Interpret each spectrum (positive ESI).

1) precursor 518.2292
84.082[95] (C5H10N+) / 109.053[110] (C6H7NO+•) / 142.939[642] / 160.112[359] (C11H14N+) / 162.128[94] (C11H16N+) / 166.086[67] (C9H12NO2+) / 176.107[115] (C11H14NO+) / 178.123[78] (C11H16NO+) / 188.107[64] (C12H14NO+) / 194.082[97] (C10H12NO3+) / 235.084[121] (C12H13NO4+•) / 248.092[170] (C13H14NO4+) / 269.093[67] (C15H13N2O3+) / 290.138[132] / 291.147[100] (C16H21NO4+•) / 297.161[85] (C18H21N2O2+) / 325.155[999] (C19H21N2O3+ loss of C10H11NO3) / 518.228[80] (C29H32N3O6+ (precursor))
Ion formula probably C29H32N3O6+. RT 250 s.

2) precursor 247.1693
93.071[75] (C7H9+ loss of C9H14O2) / 95.086[127] (C7H11+ loss of C9H12O2) / 105.071[122] (C8H9+ loss of C8H14O2) / 119.086[153] (C9H11+ loss of C7H12O2) / 124.087[999] / 131.086[66] (C10H11+ loss of C6H12O2) / 133.101[154] (C10H13+ loss of C6H10O2) / 145.101[87] (C11H13+ loss of C5H10O2) / 147.117[98] (C11H15+ loss of C5H8O2) / 159.118[105] (C12H15+ loss of C4H8O2) / 169.102[70] (C13H13+ loss of C3H10O2) / 177.091[102] (C11H13O2+ loss of C5H10) / 185.133[117] (C14H17+ loss of C2H6O2) / 187.148[278] (C14H19+ loss of C2H4O2) / 211.148[107] (C16H19+ loss of 2 H2O) / 229.159[89] (C16H21O+ loss of H2O) / 229.194[71] / 247.169[550] (C16H23O2+ (precursor))
Ion formula C16H23O2+; adduct and structure open. RT 253 s.

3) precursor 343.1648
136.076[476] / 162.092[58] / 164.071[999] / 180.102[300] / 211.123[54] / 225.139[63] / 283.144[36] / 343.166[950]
Candidate ion formulas, none certain: C19H23N2O4+ (82% of fragment height). If right, neutral C19H22N2O4, [M+H]+. Assuming C19H23N2O4+: main product ions: 225.139 C15H17N2+, 211.123 C14H15N2+, 180.102 C10H14NO2+, 164.071 C9H10NO2+, 162.092 C10H12NO+, 136.076 C8H10NO+. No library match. RT 259 s.

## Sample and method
Sample origin: Homo sapiens
Acquired on: Q Exactive
Material: feces
Time: visit T3
Treatment: anti-inflammatory diet
Clinical group: rheumatoid arthritis
Method: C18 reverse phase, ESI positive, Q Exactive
Extract: methanol-water (1:1)
Project: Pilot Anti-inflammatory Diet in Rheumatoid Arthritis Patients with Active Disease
